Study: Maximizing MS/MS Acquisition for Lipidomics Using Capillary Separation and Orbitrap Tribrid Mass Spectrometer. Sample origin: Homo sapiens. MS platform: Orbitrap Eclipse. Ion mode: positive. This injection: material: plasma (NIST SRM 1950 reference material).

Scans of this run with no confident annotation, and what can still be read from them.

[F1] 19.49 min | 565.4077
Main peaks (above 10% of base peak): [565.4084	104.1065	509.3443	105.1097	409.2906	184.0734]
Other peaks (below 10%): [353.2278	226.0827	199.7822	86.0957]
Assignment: Precursor loses C4H8 to 509.3443. Small ions: 104.1065 C5H14NO+, 86.0957 C5H12N+. Possible markers: 104.1065 (choline). Formula: undetermined. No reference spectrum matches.

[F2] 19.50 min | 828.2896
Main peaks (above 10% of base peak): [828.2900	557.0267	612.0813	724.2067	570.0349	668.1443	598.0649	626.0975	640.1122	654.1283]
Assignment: Formula: undetermined. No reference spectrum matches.

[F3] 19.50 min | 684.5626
Main peaks (above 10% of base peak): [89.0594	133.0855	177.1117	85.1009 [C6H13+]	71.0853 [C5H11+]]
Other peaks (below 10%): [117.0906 [C6H13O2+]	97.1009 [C7H13+]	87.0438 [C4H7O2+]	341.3415 [C22H45O2+]	73.0646 [C4H9O+]]
Assignment: Tentatively CCCCCCCCCCCCCCCCCCOCCOCCOCCOCCOCCOCCOCCOCCOCCO or a related isomer (C36H74O10, [M+NH4]+). Class: Organooxygen compounds.
Possible structures for C36H74O10 [M+NH4]+ (probability): 0.54 CCCCCCCCCCCCCCCCCCOCCOCCOCCOCCOCCOCCOCCOCCOCCO | 0.46 not listed

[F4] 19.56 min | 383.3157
Main peaks (above 10% of base peak): [57.0697 [C4H9+]	71.0853 [C5H11+]	95.0851 [C7H11+]	85.1009 [C6H13+]	81.0696 [C6H9+]	109.1007 [C8H13+]	97.1008 [C7H13+]	83.0852 [C6H11+]	96.0885	110.1041]
Assignment: C23H43O4+; most likely C23H44O5 as [M+H-H2O]+. No structure assigned. Class: Glycerolipids.

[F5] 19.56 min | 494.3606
Main peaks (above 10% of base peak): [322.3465 [C22H44N+]	340.3569 [C22H46NO+]	184.0727 [C5H15NO4P+]	494.3600 [C25H53NO6P+ (precursor)]	104.1065 [C5H14NO+]	476.3512]
Other peaks (below 10%): [155.0098 [C3H8O5P+]	102.1276 [C6H16N+]	420.3216 [C22H47NO4P+ loss of C3H6O2]	109.1009 [C8H13+]]
Assignment: Likely the lipid LPE O-20:1 (C25H52NO6P, [M+H]+).

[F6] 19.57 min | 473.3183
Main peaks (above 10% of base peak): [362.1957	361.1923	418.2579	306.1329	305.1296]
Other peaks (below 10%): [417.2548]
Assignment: Ion formula probably C29H46O3P+. This scan alone may not settle the call. Some main peaks are unassigned, so the spectrum may be mixed.

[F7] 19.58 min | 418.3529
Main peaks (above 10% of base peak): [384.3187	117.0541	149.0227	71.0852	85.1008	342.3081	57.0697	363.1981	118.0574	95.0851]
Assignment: Ion formula probably C23H48NO5+. This scan alone may not settle the call.

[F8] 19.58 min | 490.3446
Main peaks (above 10% of base peak): [361.1920 [C21H30O3P+]	417.2547 [C25H38O3P+ loss of C4H11N]	473.3172 [C29H46O3P+ loss of NH3]	100.1114]
Other peaks (below 10%): [305.1293 [C17H22O3P+]]
Assignment: Ion formula probably C29H49NO3P+.
Possible structures for C29H45O3P [M+NH4]+ (probability): 0.30 bis(2,4-ditert-butylphenyl) methyl phosphite, COP(Oc1ccc(C(C)(C)C)cc1C(C)(C)C)Oc1ccc(C(C)(C)C)cc1C(C)(C)C | 0.11 CC(C)(C)c1ccc(OP(C)(=O)Oc2ccc(C(C)(C)C)cc2C(C)(C)C)c(C(C)(C)C)c1 | 0.59 not listed

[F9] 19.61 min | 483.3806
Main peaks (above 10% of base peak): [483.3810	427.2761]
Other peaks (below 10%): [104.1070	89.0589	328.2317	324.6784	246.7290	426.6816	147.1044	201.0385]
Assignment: Small ions: 104.1070 C5H14NO+, 89.0589 C4H9O2+. Formula: undetermined. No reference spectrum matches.

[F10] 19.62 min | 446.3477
Main peaks (above 10% of base peak): [159.0651 [C7H11O4+]	369.3016	99.0439 [C5H7O2+]]
Other peaks (below 10%): [360.0298	73.0467	203.1277 [C10H19O4+]	204.1315	185.1171 [C10H17O3+]	186.1204	57.0335 [C3H5O+]]
Assignment: Ion formula probably C24H48NO6+.

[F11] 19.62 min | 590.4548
Main peaks (above 10% of base peak): [104.1070 [C5H14NO+]	590.4548 [C32H65NO6P+ (precursor)]	184.0733 [C5H15NO4P+]]
Other peaks (below 10%): [86.0964 [C5H12N+]	124.9998]
Assignment: A weak lead: LPC O-24:2, C32H64NO6P, [M+H]+.

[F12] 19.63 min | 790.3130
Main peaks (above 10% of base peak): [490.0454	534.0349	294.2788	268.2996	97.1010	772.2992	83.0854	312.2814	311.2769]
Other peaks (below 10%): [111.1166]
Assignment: Precursor loses H2O to 772.2992. Small ions: 111.1166 C8H15+, 97.1010 C7H13+, 83.0854 C6H11+. Formula: undetermined. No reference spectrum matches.

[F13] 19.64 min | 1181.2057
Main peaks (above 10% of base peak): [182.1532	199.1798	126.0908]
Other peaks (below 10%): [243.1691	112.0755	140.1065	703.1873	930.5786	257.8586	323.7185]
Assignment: Small ions: 140.1065 C8H14NO+, 126.0908 C7H12NO+, 112.0755 C6H10NO+. Formula: undetermined. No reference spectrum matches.

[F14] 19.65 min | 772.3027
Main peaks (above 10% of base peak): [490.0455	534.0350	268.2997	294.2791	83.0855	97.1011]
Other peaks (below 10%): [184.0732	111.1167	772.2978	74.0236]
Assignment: Small ions: 111.1167 C8H15+, 97.1011 C7H13+, 83.0855 C6H11+, 74.0236 C2H4NO2+. Formula: undetermined. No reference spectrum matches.

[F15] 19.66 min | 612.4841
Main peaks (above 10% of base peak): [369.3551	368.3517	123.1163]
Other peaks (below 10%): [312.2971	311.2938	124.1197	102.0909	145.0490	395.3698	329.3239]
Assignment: Ion formula probably C35H66NO7+.

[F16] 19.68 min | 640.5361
Main peaks (above 10% of base peak): [89.0595	133.0857	177.1119	71.0854 [C5H11+]	85.1010 [C6H13+]]
Other peaks (below 10%): [97.1010 [C7H13+]	117.0907 [C6H13O2+]	371.2280	87.0438 [C4H7O2+]	83.0853 [C6H11+]]
Assignment: Tentatively CCCCCCCCCCCCCCCCCCOCCOCCOCCOCCOCCOCCOCCOCCO or a related isomer (C34H70O9, [M+NH4]+).
Possible structures for C34H70O9 [M+NH4]+ (probability): 0.63 CCCCCCCCCCCCCCCCCCOCCOCCOCCOCCOCCOCCOCCOCCO | 0.37 not listed

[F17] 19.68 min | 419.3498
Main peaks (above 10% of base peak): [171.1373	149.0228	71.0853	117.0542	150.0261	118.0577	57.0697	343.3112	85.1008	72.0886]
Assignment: Small ions: 171.1373 C10H19O2+, 117.0542 C5H9O3+, 85.1008 C6H13+, 71.0853 C5H11+, 57.0697 C4H9+. Tentative formulas, best first: C25H48NaO3+, score 0.10. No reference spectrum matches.

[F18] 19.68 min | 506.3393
Main peaks (above 10% of base peak): [377.1874 [C21H30O4P+]	433.2500 [C25H38O4P+ loss of C4H11N]	489.3129 [C29H46O4P+ loss of NH3]	321.1248 [C17H22O4P+]]
Assignment: Tentatively bis(2,4-ditert-butylphenyl) methyl phosphate, COP(=O)(Oc1ccc(C(C)(C)C)cc1C(C)(C)C)Oc1ccc(C(C)(C)C)cc1C(C)(C)C (C29H45O4P, [M+NH4]+).
Possible structures for C29H45O4P [M+NH4]+ (probability): 0.64 bis(2,4-ditert-butylphenyl) methyl phosphate, COP(=O)(Oc1ccc(C(C)(C)C)cc1C(C)(C)C)Oc1ccc(C(C)(C)C)cc1C(C)(C)C | 0.36 not listed

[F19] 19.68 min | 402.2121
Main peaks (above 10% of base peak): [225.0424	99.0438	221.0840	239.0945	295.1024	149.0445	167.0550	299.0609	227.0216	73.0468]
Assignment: Likely siloxane background ion.

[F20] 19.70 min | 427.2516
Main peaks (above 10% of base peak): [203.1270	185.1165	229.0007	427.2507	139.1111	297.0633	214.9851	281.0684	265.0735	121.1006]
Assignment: Small ions: 139.1111 C9H15O+, 121.1006 C9H13+. Formula: undetermined. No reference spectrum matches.

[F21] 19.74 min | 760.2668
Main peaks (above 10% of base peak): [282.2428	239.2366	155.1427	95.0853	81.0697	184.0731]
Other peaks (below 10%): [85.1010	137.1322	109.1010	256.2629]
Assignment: Small ions: 155.1427 C10H19O+, 137.1322 C10H17+, 109.1010 C8H13+, 95.0853 C7H11+, 85.1010 C6H13+, 81.0697 C6H9+. Formula: undetermined. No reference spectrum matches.

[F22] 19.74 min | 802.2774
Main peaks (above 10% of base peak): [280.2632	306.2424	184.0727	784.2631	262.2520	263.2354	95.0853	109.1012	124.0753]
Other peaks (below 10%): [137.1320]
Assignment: Precursor loses H2O to 784.2631. Small ions: 137.1320 C10H17+, 124.0753 C7H10NO+, 109.1012 C8H13+, 95.0853 C7H11+. Formula: undetermined. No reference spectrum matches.

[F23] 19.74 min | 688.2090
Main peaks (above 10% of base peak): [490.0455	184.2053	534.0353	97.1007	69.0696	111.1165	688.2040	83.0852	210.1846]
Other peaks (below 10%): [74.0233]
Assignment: Small ions: 111.1165 C8H15+, 97.1007 C7H13+, 83.0852 C6H11+, 74.0233 C2H4NO2+, 69.0696 C5H9+. Formula: undetermined. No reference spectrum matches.

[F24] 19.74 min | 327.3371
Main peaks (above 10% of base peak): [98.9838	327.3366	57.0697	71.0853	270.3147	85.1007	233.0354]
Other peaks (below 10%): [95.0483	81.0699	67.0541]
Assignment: Small ions: 85.1007 C6H13+, 81.0699 C6H9+, 71.0853 C5H11+, 67.0541 C5H7+, 57.0697 C4H9+. Formula: undetermined. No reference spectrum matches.

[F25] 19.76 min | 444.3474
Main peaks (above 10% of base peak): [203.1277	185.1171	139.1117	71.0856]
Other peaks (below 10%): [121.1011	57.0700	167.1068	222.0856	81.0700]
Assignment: Small ions: 139.1117 C9H15O+, 121.1011 C9H13+, 71.0856 C5H11+, 57.0700 C4H9+. Formula: undetermined. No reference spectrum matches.

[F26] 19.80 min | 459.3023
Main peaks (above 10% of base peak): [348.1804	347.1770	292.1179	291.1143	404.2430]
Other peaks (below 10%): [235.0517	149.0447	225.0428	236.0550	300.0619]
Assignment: Ion formula probably C28H44O3P+. This scan alone may not settle the call. Some main peaks are unassigned, so the spectrum may be mixed.

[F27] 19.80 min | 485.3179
Main peaks (above 10% of base peak): [429.2557 [C26H38O3P+ loss of C4H8]	373.1928 [C22H30O3P+]	317.1306	184.1692	485.3135 [C30H46O3P+ (precursor)]	102.0912]
Other peaks (below 10%): [133.0856	343.0872	85.0718	312.7256]
Assignment: Ion formula probably C30H46O3P+. Class: Benzene and substituted derivatives.

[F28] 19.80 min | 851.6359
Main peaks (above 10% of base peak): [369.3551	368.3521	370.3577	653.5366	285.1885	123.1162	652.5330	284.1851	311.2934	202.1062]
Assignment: Small ions: 123.1162 C9H15+. Formula: undetermined. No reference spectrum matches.

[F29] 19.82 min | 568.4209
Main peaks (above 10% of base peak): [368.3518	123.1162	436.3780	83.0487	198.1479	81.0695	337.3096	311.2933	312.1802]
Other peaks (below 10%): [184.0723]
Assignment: Precursor loses C5H8O4 to 436.3780. Tentative formulas, best first: C32H58NO7+, score 0.89. If C32H58NO7+: fragments: 436.3780 C27H50NO3+, 368.3518 C23H46NO2+, 337.3096 C22H41O2+, 312.1802 C16H26NO5+, 311.2933 C20H39O2+, 198.1479 C11H20NO2+, 123.1162 C9H15+, 83.0487 C5H7O+, 81.0695 C6H9+. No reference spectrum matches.

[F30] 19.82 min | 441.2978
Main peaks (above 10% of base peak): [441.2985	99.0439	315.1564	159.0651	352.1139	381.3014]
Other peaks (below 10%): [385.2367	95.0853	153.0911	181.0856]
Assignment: Small ions: 159.0651 C7H11O4+, 153.0911 C9H13O2+, 99.0439 C5H7O2+, 95.0853 C7H11+. Formula: undetermined. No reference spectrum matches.

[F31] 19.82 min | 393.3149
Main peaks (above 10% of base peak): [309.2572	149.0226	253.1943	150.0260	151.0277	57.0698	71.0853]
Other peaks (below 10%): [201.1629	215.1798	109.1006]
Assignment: Small ions: 109.1006 C8H13+, 71.0853 C5H11+, 57.0698 C4H9+. Formula: undetermined. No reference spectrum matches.

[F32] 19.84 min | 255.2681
Main peaks (above 10% of base peak): [69.0697 [C5H9+]	70.0731	55.0541 [C4H7+]	83.0853 [C6H11+]	84.0887	57.0698 [C4H9+]	56.0575	97.1009 [C7H13+]	98.1043	58.0732]
Assignment: Ion formula probably C17H35O+.

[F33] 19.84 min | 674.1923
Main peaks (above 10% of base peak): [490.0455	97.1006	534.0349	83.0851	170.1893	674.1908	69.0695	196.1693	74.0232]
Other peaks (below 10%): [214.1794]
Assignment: Small ions: 170.1893 C11H24N+, 97.1006 C7H13+, 83.0851 C6H11+, 74.0232 C2H4NO2+, 69.0695 C5H9+. Formula: undetermined. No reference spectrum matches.

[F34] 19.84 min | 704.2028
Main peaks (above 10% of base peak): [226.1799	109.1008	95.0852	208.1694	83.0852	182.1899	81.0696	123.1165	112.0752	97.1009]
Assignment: Tentative formulas, best first: C29H38NO19+, score 0.87. If C29H38NO19+: fragment formulas: 226.1799 C13H24NO2+, 208.1694 C13H22NO+, 182.1899 C12H24N+, 123.1165 C9H15+, 109.1008 C8H13+, 97.1009 C7H13+, 95.0852 C7H11+, 83.0852 C6H11+, 81.0696 C6H9+. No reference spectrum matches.
